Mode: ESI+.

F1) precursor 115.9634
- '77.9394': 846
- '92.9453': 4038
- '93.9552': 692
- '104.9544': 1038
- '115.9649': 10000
Reads as inorganic or metal-containing ion. Confidence 0.80. Elutes at 679 s.

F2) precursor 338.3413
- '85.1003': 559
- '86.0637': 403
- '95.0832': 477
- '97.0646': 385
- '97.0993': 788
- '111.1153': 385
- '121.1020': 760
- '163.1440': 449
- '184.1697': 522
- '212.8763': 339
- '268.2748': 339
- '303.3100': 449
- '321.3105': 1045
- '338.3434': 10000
Best ion formula, uncertain: C22H44NO+. Elutes at 680 s.

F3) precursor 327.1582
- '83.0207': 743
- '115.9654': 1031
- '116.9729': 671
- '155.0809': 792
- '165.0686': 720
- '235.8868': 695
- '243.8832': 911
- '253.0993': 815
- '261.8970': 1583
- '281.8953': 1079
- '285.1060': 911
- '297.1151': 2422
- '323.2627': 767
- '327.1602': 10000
Best ion formula, uncertain: C20H23O4+. Elutes at 680 s.

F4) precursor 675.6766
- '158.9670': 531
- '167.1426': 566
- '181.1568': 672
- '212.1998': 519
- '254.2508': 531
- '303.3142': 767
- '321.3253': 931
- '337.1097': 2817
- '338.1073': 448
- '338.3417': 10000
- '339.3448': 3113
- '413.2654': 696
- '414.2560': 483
Tentatively the lipid FA 22:1 amide (C22H43NO, [2M+H]+). Another ion of the same compound would help confirm this. Confidence 0.51. Elutes at 684 s.
Annotated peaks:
- 167.1426: C11H19O+
- 212.1998: C13H26NO+
- 321.3253: C21H41N2+
- 338.3417: C22H44NO+

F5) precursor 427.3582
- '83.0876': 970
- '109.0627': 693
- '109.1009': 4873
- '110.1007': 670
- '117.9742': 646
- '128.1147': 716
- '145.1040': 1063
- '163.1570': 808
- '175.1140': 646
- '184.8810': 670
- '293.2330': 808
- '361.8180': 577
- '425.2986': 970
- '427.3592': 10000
Best ion formula, uncertain: C29H47O2+. This scan alone may not settle the call. Elutes at 685 s.

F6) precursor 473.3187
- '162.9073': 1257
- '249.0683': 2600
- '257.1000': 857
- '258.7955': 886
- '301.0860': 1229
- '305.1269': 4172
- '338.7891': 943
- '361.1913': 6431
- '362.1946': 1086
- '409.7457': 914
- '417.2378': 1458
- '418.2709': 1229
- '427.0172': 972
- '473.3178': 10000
Composition C29H46O3P+; not identified further. This scan alone may not settle the call. Elutes at 690 s.

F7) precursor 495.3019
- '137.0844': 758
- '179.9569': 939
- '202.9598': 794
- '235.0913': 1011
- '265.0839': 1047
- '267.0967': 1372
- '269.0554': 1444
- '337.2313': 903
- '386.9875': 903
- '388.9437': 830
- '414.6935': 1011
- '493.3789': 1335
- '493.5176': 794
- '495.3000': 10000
Composition C29H45NaO3P+; not identified further. Another ion of the same compound would help confirm this. Elutes at 690 s.

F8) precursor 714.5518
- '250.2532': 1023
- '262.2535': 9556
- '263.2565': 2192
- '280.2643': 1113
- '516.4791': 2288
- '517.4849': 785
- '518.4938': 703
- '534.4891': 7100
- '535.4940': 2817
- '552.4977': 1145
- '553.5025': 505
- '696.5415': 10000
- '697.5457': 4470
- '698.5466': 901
Tentatively the lipid HexCer 34:2;O3 (C40H75NO9, [M+H]+). Confidence 0.51. Elutes at 698 s.
Annotated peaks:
- 250.2532: C17H32N+
- 262.2535: C18H32N+
- 280.2643: C18H34NO+
- 516.4791: C34H62NO2+
- 518.4938: C34H64NO2+
- 534.4891: C34H64NO3+
- 552.4977: C34H66NO4+
- 696.5415: C40H74NO8+ (loss of H2O)

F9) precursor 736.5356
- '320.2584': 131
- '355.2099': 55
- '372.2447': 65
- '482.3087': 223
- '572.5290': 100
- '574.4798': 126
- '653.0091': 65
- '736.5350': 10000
Best ion formula, uncertain: C40H75NNaO9+. This scan alone may not settle the call. Confidence 0.72. Elutes at 700 s.
Annotated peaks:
- 572.5290: C34H70NO5+
- 574.4798: C34H65NNaO4+
- 736.5350: precursor

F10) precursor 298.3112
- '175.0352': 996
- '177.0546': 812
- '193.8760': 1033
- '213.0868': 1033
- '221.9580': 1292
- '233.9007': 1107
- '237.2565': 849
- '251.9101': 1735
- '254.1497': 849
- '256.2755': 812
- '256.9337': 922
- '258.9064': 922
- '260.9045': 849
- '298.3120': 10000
Best ion formula, uncertain: C19H40NO+. This scan alone may not settle the call. Elutes at 705 s.

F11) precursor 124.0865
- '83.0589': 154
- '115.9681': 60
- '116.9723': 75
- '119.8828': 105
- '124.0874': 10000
Best ion formula, uncertain: C6H10N3+. Elutes at 708 s.

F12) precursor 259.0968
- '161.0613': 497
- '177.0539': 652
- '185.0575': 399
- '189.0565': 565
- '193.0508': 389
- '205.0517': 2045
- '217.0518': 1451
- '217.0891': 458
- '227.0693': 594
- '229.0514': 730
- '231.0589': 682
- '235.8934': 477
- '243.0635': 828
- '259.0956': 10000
Ion C15H15O4+, likely [M+H]+ of C15H14O4; structure open. Elutes at 709 s.

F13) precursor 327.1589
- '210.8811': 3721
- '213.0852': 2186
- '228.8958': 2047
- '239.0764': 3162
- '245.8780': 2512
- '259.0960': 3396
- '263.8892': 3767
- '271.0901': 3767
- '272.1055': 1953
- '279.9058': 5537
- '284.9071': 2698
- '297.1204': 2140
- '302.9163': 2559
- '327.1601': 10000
Best ion formula, uncertain: C20H23O4+. Much of the strong signal is not assigned to this ion. Elutes at 711 s.

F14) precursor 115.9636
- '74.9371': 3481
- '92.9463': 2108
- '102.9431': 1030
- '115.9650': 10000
Reads as inorganic or metal-containing ion. This scan alone may not settle the call. Confidence 0.76. Elutes at 714 s.

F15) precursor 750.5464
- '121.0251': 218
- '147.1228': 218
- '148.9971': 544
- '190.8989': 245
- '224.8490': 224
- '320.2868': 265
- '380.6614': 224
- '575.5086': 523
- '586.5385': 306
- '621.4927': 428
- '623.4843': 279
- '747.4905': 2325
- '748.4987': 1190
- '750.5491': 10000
Best ion formula, uncertain: C41H77NNaO9+. Another ion of the same compound would help confirm this. Elutes at 717 s.

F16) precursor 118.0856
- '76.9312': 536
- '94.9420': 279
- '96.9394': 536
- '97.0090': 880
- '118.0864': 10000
Composition C5H12NO2+; not identified further. This scan alone may not settle the call. Elutes at 719 s.

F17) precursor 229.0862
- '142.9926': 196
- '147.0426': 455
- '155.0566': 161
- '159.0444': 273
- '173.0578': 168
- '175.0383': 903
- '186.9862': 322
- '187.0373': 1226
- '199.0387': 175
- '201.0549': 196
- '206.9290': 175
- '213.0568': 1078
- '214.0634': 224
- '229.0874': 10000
Ion C14H13O3+, likely [M+H]+ of C14H12O3; structure open. Confidence 0.78. Elutes at 721 s.
Annotated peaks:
- 147.0426: C9H7O2+ (loss of C5H6O)
- 159.0444: C10H7O2+ (loss of C4H6O)
- 175.0383: C10H7O3+ (loss of C4H6)
- 187.0373: C11H7O3+ (loss of C3H6)
- 199.0387: C12H7O3+ (loss of C2H6)
- 201.0549: C12H9O3+ (loss of C2H4)
- 229.0874: precursor

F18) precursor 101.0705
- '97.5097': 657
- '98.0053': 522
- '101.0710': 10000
Composition C4H9N2O+; not identified further. This scan alone may not settle the call. Elutes at 734 s.

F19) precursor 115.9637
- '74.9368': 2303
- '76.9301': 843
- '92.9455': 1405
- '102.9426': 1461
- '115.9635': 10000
Reads as inorganic or metal-containing ion. This scan alone may not settle the call. Confidence 0.77. Elutes at 734 s.

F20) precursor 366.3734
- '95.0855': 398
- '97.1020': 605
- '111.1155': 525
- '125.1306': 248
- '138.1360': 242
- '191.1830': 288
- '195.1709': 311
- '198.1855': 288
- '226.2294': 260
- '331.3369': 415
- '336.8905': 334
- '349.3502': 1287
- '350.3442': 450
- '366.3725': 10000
Best ion formula, uncertain: C24H48NO+. Elutes at 735 s.

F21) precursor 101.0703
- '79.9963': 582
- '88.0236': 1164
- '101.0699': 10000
Composition C4H9N2O+; not identified further. This scan alone may not settle the call. Elutes at 735 s.

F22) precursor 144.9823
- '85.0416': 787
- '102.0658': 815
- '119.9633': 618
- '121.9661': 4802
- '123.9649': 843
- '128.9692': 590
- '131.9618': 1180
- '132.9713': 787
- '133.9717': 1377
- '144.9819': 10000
Best ion formula, uncertain: C5H2N2NaS+. This scan alone may not settle the call. Elutes at 738 s.

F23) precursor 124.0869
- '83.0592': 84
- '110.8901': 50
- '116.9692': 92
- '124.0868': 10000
Best ion formula, uncertain: C6H10N3+. Elutes at 739 s.

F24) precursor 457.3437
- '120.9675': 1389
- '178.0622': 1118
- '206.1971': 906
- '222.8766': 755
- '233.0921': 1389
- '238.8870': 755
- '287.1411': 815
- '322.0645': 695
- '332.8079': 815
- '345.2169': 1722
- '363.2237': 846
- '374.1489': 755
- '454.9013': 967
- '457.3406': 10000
Tentatively Tris(2-ethylhexyl)phosphate, CCCCC(CC)COP(=O)(OCC(CC)CCCC)OCC(CC)CCCC (C24H51O4P, [M+Na]+). Elutes at 741 s.

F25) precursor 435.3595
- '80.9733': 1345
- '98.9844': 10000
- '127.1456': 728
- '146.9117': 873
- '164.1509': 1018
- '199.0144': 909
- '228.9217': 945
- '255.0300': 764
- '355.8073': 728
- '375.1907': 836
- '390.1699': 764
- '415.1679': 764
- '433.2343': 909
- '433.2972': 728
Tentatively Tris(2-ethylhexyl)phosphate, CCCCC(CC)COP(=O)(OCC(CC)CCCC)OCC(CC)CCCC (C24H51O4P, [M+H]+). Class: Organic phosphoric acids and derivatives. Confidence 0.56. Elutes at 742 s.
Annotated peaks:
- 80.9733: H2O3P+
- 98.9844: H4O4P+
Structure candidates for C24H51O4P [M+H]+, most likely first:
- Tris(2-ethylhexyl)phosphate, CCCCC(CC)COP(=O)(OCC(CC)CCCC)OCC(CC)CCCC 0.56
- other 0.44

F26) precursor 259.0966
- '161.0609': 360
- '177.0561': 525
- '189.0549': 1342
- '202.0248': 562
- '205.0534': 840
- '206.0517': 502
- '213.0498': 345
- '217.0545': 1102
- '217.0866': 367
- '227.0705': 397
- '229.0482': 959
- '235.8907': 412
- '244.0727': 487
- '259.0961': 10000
Composition C15H15O4+; not identified further. Elutes at 744 s.

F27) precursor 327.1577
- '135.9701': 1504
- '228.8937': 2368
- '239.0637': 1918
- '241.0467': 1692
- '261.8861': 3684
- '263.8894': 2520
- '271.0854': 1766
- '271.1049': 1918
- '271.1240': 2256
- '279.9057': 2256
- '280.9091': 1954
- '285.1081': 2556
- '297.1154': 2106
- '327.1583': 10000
Composition C20H23O4+; not identified further. This scan alone may not settle the call. Much of the strong signal is not assigned to this ion. Elutes at 746 s.

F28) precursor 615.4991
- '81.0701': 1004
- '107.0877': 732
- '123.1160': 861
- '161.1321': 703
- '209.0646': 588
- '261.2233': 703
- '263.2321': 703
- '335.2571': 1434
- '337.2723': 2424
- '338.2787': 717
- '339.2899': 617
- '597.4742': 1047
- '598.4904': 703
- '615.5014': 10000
Ion C39H67O5+, likely [M+H]+ of C39H66O5; structure open. Elutes at 753 s.

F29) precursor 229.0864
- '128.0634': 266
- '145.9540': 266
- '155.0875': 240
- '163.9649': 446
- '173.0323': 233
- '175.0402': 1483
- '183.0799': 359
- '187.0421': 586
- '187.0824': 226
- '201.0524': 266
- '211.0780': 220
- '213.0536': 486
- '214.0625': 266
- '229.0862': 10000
Composition C14H13O3+; not identified further. Elutes at 756 s.

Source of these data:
Sample origin: Citrus sinensis
Acquired on: maXis 4G
Study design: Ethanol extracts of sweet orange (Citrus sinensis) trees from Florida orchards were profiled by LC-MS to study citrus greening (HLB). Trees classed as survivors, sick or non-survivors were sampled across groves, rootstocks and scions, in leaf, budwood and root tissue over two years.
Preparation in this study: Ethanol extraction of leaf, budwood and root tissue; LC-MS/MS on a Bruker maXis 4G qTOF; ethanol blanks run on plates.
Strain: Parson Brown scion
Genotype: rootstock Sour Orange
Material: Roots
Extract: ethanol
Disease rating: 4.5
Health: Sick
Setting: orchard grove
Data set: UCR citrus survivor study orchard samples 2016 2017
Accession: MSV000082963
